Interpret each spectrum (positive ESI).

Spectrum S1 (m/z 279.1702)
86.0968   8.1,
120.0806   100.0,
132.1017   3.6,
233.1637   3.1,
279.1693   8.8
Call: [M+H]+ of C15H22N2O3; a weak lead is H-Phe-Leu-OH, CC(C)CC(NC(=O)C(N)Cc1ccccc1)C(=O)O or something close to it. Likely class: Carboxylic acids and derivatives. CE 30.
Peak formulas, by exact mass: 279.1693 = C15H23N2O3+ (precursor) | 120.0806 = C8H10N+ | 86.0968 = C5H12N+

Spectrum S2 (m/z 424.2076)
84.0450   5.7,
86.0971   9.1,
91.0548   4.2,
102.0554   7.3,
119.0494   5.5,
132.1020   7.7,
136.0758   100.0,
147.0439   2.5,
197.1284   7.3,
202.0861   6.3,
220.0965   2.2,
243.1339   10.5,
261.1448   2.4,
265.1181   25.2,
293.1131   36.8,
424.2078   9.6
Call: [M+H]+ of C20H29N3O7; a weak lead is Tyr-Glu-Ile, CCC(C)C(NC(=O)C(CCC(=O)O)NC(=O)C(N)Cc1ccc(O)cc1)C(=O)O or something close to it. CE 30.
Peak formulas, by exact mass: 424.2078 = C20H30N3O7+ (precursor) | 293.1131 = C14H17N2O5+ | 265.1181 = C13H17N2O4+ | 243.1339 = C11H19N2O4+ | 202.0861 = C12H12NO2+ | 197.1284 = C10H17N2O2+ | 136.0758 = C8H10NO+ | 132.1020 = C6H14NO2+ | 119.0494 = C8H7O+ | 102.0554 = C4H8NO2+ | 91.0548 = C7H7+ | 86.0971 = C5H12N+ | 84.0450 = C4H6NO+
Ranked candidates for C20H29N3O7 [M+H]+: Tyr-Glu-Ile, CCC(C)C(NC(=O)C(CCC(=O)O)NC(=O)C(N)Cc1ccc(O)cc1)C(=O)O, p=0.06 | Tyr-Glu-Leu, CC(C)CC(NC(=O)C(CCC(=O)O)NC(=O)C(N)Cc1ccc(O)cc1)C(=O)O, p=0.05 | something else, p=0.89

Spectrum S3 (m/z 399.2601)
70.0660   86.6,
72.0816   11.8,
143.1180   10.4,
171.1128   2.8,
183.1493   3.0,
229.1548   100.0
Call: [M+H]+ of C19H34N4O5; a weak lead is CCC(C)C(NC(=O)C1CCCN1C(=O)C(NC(=O)C(C)N)C(C)C)C(=O)O or something close to it. CE 30.
Peak formulas, by exact mass: 229.1548 = C11H21N2O3+ | 143.1180 = C7H15N2O+ | 72.0816 = C4H10N+ | 70.0660 = C4H8N+
Ranked candidates for C19H34N4O5 [M+H]+: CCC(C)C(NC(=O)C1CCCN1C(=O)C(NC(=O)C(C)N)C(C)C)C(=O)O, p=0.36 | CC(C)CC(NC(=O)C1CCCN1C(=O)C(NC(=O)C(C)N)C(C)C)C(=O)O (in silico), p=0.03 | something else, p=0.61

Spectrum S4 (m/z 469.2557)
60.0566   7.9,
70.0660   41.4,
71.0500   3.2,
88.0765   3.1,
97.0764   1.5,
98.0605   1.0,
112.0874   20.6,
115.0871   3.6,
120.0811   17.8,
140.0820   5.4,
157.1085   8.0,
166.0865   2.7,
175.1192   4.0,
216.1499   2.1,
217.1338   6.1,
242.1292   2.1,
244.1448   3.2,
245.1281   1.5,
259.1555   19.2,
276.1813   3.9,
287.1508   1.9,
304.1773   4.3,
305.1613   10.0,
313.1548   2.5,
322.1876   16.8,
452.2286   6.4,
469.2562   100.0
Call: Likely Arg-Phe-Phe, NC(N)=NCCCC(N)C(=O)NC(Cc1ccccc1)C(=O)NC(Cc1ccccc1)C(=O)O or a close isomer (C24H32N6O4, [M+H]+). Likely class: Polypeptides. CE 30.
Peak formulas, by exact mass: 469.2562 = C24H33N6O4+ (precursor) | 322.1876 = C15H24N5O3+ | 313.1548 = C18H21N2O3+ | 305.1613 = C15H21N4O3+ | 304.1773 = C15H22N5O2+ | 287.1508 = C15H19N4O2+ | 259.1555 = C14H19N4O+ | 244.1448 = C14H18N3O+ | 242.1292 = C14H16N3O+ | 217.1338 = C13H17N2O+ | 216.1499 = C13H18N3+ | 175.1192 = C6H15N4O2+ | 166.0865 = C9H12NO2+ | 157.1085 = C6H13N4O+ | 140.0820 = C6H10N3O+ | 120.0811 = C8H10N+ | 115.0871 = C5H11N2O+ | 112.0874 = C5H10N3+ | 88.0765 = C4H10NO+ | 71.0500 = C4H7O+ | 70.0660 = C4H8N+
Ranked candidates for C24H32N6O4 [M+H]+: Arg-Phe-Phe, NC(N)=NCCCC(N)C(=O)NC(Cc1ccccc1)C(=O)NC(Cc1ccccc1)C(=O)O, p=0.71 | something else, p=0.29

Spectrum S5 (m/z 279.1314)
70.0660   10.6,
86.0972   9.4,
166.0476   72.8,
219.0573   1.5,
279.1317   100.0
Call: C12H20N2NaO4+; most likely C12H20N2O4 as [M+Na]+. No structure assigned. Likely class: Carboxylic acids and derivatives. Another ion of the same compound would help confirm this. CE 30.
Peak formulas, by exact mass: 279.1317 = C12H20N2NaO4+ (precursor) | 166.0476 = C6H9NNaO3+ | 86.0972 = C5H12N+ | 70.0660 = C4H8N+

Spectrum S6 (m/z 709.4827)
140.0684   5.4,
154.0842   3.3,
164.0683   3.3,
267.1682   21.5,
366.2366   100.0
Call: Best ion formula, uncertain: C34H66N6NaO8+. CE 30.
Peak formulas, by exact mass: 366.2366 = C17H33N3NaO4+ | 267.1682 = C12H24N2NaO3+ | 140.0684 = C5H11NNaO2+

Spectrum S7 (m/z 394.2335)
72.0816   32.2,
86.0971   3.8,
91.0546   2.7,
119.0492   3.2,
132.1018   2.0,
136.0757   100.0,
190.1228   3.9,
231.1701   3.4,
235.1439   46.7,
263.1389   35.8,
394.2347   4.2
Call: [M+H]+ of C20H31N3O5; a weak lead is Tyr-Val-Leu, CC(C)CC(NC(=O)C(NC(=O)C(N)Cc1ccc(O)cc1)C(C)C)C(=O)O or something close to it. CE 30.
Peak formulas, by exact mass: 394.2347 = C20H32N3O5+ (precursor) | 263.1389 = C14H19N2O3+ | 235.1439 = C13H19N2O2+ | 136.0757 = C8H10NO+ | 72.0816 = C4H10N+
Ranked candidates for C20H31N3O5 [M+H]+: Tyr-Val-Leu, CC(C)CC(NC(=O)C(NC(=O)C(N)Cc1ccc(O)cc1)C(C)C)C(=O)O, p=0.25 | Tyr-Val-Ile, CCC(C)C(NC(=O)C(NC(=O)C(N)Cc1ccc(O)cc1)C(C)C)C(=O)O, p=0.07 | something else, p=0.68

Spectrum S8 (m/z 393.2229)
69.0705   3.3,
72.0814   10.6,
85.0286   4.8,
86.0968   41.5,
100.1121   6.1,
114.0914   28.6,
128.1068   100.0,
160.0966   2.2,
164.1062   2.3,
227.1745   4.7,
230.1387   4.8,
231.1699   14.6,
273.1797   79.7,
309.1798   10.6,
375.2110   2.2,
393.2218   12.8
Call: C17H33N2O8+; most likely C17H32N2O8 as [M+H]+. No structure assigned. Likely class: Carboxylic acids and derivatives. CE 30.
Peak formulas, by exact mass: 393.2218 = C17H33N2O8+ (precursor) | 231.1699 = C11H23N2O3+ | 230.1387 = C11H20NO4+ | 128.1068 = C7H14NO+ | 114.0914 = C6H12NO+ | 100.1121 = C6H14N+ | 86.0968 = C5H12N+ | 85.0286 = C4H5O2+ | 72.0814 = C4H10N+

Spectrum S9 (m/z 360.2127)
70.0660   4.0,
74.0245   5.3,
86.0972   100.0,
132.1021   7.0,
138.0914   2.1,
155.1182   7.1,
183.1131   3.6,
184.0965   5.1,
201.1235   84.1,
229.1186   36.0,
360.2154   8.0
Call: [M+H]+ of C16H29N3O6; a weak lead is Asp-Ile-Ile, CCC(C)C(NC(=O)C(NC(=O)C(N)CC(=O)O)C(C)CC)C(=O)O or something close to it. CE 30.
Peak formulas, by exact mass: 360.2154 = C16H30N3O6+ (precursor) | 229.1186 = C10H17N2O4+ | 201.1235 = C9H17N2O3+ | 184.0965 = C9H14NO3+ | 155.1182 = C8H15N2O+ | 132.1021 = C6H14NO2+ | 86.0972 = C5H12N+ | 74.0245 = C2H4NO2+

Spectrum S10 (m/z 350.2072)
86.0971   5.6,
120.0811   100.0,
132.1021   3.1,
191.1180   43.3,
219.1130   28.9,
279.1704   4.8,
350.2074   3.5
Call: [M+H]+ of C18H27N3O4; a weak lead is Ala-Phe-Ile, CCC(C)C(NC(=O)C(Cc1ccccc1)NC(=O)C(C)N)C(=O)O or something close to it. CE 30.
Peak formulas, by exact mass: 350.2074 = C18H28N3O4+ (precursor) | 279.1704 = C15H23N2O3+ | 219.1130 = C12H15N2O2+ | 191.1180 = C11H15N2O+ | 120.0811 = C8H10N+ | 86.0971 = C5H12N+
Ranked candidates for C18H27N3O4 [M+H]+: Ala-Phe-Leu, CC(C)CC(NC(=O)C(Cc1ccccc1)NC(=O)C(C)N)C(=O)O, p=0.16 | Ala-Phe-Ile, CCC(C)C(NC(=O)C(Cc1ccccc1)NC(=O)C(C)N)C(=O)O, p=0.12 | something else, p=0.72

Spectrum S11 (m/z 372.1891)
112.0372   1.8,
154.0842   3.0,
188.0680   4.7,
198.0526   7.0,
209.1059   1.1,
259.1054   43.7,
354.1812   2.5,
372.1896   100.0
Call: C18H27N3NaO4+; most likely C18H27N3O4 as [M+Na]+. No structure assigned. CE 30.
Peak formulas, by exact mass: 372.1896 = C18H27N3NaO4+ (precursor) | 259.1054 = C12H16N2NaO3+ | 198.0526 = C10H9NNaO2+ | 154.0842 = C6H13NNaO2+ | 112.0372 = C3H7NNaO2+

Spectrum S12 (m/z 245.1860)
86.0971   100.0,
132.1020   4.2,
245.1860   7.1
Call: [M+H]+ of C12H24N2O3; a weak lead is Leucylleucine, CC(C)CC(N)C(=O)NC(CC(C)C)C(=O)O or something close to it. Likely class: Carboxylic acids and derivatives. CE 30.
Peak formulas, by exact mass: 245.1860 = C12H25N2O3+ (precursor) | 132.1020 = C6H14NO2+ | 86.0971 = C5H12N+
Ranked candidates for C12H24N2O3 [M+H]+: Leucylleucine, CC(C)CC(N)C(=O)NC(CC(C)C)C(=O)O, p=0.53 | H-Leu-Ile-OH, CCC(C)C(NC(=O)C(N)CC(C)C)C(=O)O, p=0.07 | H-Ile-Leu-OH, CCC(C)C(N)C(=O)NC(CC(C)C)C(=O)O, p=0.04 | something else, p=0.36

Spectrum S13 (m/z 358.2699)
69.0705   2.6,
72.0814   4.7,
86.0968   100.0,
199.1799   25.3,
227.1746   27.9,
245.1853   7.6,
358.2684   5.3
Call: C18H36N3O4+; most likely C18H35N3O4 as [M+H]+. No structure assigned. CE 30.
Peak formulas, by exact mass: 358.2684 = C18H36N3O4+ (precursor) | 86.0968 = C5H12N+ | 72.0814 = C4H10N+
Ranked candidates for C18H35N3O4 [M+H]+: Leu-leu-leu, CC(C)CC(N)C(=O)NC(CC(C)C)C(=O)NC(CC(C)C)C(=O)O, p=0.15 | Ile-Ile-Ile, CCC(C)C(N)C(=O)NC(C(=O)NC(C(=O)O)C(C)CC)C(C)CC, p=0.04 | something else, p=0.81

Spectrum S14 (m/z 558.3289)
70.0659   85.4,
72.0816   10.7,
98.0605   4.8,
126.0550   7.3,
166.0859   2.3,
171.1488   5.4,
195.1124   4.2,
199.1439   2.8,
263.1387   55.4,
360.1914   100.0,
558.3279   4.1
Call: The ion is C29H44N5O6+. Likely class: Polypeptides. CE 30.
Peak formulas, by exact mass: 558.3279 = C29H44N5O6+ (precursor) | 263.1387 = C14H19N2O3+ | 195.1124 = C10H15N2O2+ | 171.1488 = C9H19N2O+ | 126.0550 = C6H8NO2+ | 98.0605 = C5H8NO+ | 72.0816 = C4H10N+ | 70.0659 = C4H8N+

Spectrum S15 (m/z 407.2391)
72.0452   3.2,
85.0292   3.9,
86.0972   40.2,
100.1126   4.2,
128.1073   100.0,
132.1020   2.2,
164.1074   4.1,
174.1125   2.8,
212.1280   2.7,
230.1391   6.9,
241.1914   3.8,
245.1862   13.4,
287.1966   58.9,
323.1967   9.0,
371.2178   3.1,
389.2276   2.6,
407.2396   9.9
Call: Losses from the precursor: C6H10O5 to 245.1862. Fragments with one fitting formula: 128.1073 C7H14NO+. CE 30.

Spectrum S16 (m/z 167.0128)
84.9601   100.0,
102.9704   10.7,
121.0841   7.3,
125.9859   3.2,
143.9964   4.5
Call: Likely inorganic or metal-containing ion. CE 30.
